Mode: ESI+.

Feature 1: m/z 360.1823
STRONG [above 15% of base peak]	105.0366 163.0778 [C10H11O2+]
WEAK [below 15%]	91.0541 111.0779 164.0812 165.0821 200.0693 202.1667 211.0578 211.1329 233.0316 250.0581 258.0835 263.0731 269.0910 303.1637 315.1195 343.1517
Ion formula C20H26NO5+; adduct and structure open. This scan alone may not settle the call. Retention 92 s.

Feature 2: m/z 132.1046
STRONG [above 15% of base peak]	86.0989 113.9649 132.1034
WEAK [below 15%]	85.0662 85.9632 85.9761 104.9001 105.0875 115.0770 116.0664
Mass differences fit NH3 to 115.0770, CH2O2 to 86.0989. Small ions: 86.0989 C5H12N+. Often a marker: 86.0989 (leucine or isoleucine immonium); isomers are possible. Retention 92 s.

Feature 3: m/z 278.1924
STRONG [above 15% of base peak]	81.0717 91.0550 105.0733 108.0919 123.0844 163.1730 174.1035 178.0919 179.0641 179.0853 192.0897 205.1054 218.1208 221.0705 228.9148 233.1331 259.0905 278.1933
Ion formula probably C20H24N+. Some main peaks are unassigned, so the spectrum may be mixed. Retention 95 s.

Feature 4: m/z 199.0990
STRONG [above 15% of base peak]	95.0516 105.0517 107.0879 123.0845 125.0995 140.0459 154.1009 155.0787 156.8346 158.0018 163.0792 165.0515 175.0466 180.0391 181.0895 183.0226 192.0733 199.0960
Ion formula probably C10H15O4+. Some main peaks are unassigned, so the spectrum may be mixed. Retention 97 s.

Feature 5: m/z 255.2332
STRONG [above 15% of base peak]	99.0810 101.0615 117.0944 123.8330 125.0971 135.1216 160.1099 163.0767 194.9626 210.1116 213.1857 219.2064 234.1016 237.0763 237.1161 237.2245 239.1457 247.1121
Ion formula probably C16H31O2+. Some main peaks are unassigned, so the spectrum may be mixed. Retention 99 s.

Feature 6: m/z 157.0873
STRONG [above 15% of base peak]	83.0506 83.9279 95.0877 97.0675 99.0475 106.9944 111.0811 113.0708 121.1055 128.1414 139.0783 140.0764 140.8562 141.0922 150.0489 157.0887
Ion formula probably C8H13O3+. Some main peaks are unassigned, so the spectrum may be mixed. Retention 100 s.

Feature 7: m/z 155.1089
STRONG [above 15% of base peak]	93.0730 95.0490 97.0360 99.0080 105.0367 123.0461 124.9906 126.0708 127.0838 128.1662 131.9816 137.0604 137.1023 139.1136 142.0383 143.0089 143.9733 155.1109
No confident match or formula. Retention 101 s.

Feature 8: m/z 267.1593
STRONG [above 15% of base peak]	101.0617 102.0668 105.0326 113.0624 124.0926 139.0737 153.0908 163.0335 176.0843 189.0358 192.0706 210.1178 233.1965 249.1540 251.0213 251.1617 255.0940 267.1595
Ion formula probably C15H23O4+. This scan alone may not settle the call. Some main peaks are unassigned, so the spectrum may be mixed. Retention 102 s.

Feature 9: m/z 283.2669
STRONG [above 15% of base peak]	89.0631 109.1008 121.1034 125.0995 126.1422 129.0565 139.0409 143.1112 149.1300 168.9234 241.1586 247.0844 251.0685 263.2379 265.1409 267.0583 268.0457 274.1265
Ion formula probably C18H35O2+. Some main peaks are unassigned, so the spectrum may be mixed. Retention 102 s.

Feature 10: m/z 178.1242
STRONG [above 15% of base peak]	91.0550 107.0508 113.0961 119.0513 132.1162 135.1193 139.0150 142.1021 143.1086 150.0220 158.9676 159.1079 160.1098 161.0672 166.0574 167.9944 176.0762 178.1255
C11H16NO+; most likely C11H15NO as [M+H]+. No structure assigned. Retention 104 s.

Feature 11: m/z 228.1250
STRONG [above 15% of base peak]	105.0333 [C7H5O+] 109.1028 [C8H13+] 127.1173 149.0625 [C9H9O2+ (C2H9NO2 lost)] 150.0658 211.0992 [C11H15O4+ (NH3 lost)]
WEAK [below 15%]	93.0729 99.0448 [C5H7O2+] 106.0392 107.0899 123.0513 127.0411 [C6H7O3+] 135.0777 149.0909 181.1180 183.0681 [C9H11O4+ (C2H7N lost)] 209.1102 209.1599
Ion formula probably C11H18NO4+. Retention 105 s.

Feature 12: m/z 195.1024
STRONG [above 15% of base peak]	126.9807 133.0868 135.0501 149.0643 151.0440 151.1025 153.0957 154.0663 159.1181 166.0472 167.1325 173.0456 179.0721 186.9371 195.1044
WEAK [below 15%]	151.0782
Ion formula C11H15O3+; adduct and structure open. This scan alone may not settle the call. Some main peaks are unassigned, so the spectrum may be mixed. Retention 106 s.

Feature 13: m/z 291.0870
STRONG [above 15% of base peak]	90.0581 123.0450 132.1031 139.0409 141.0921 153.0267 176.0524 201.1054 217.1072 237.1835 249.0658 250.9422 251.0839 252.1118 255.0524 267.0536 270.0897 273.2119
Ion formula C15H15O6+; adduct and structure open. This scan alone may not settle the call. Some main peaks are unassigned, so the spectrum may be mixed. Retention 107 s.

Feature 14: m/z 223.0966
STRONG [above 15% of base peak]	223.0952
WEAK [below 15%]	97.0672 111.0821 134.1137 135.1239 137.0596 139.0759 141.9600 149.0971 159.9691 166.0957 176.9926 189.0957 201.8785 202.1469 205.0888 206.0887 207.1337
Ion formula probably C10H16NaO4+. Another ion of the same compound would help confirm this. Retention 110 s.

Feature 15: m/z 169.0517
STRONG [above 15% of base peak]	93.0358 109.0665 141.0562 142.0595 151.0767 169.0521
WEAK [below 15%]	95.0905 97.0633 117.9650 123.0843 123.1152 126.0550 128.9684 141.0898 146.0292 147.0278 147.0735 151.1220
Ion formula probably C8H9O4+. This scan alone may not settle the call. Retention 110 s.

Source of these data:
Organism: Homo sapiens
Acquired on: maXis
Preparation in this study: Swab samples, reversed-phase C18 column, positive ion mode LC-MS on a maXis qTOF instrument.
Method: C18 column, positive mode, maXis
Material: skin swab, hand
Study: Surferbiome Morocco
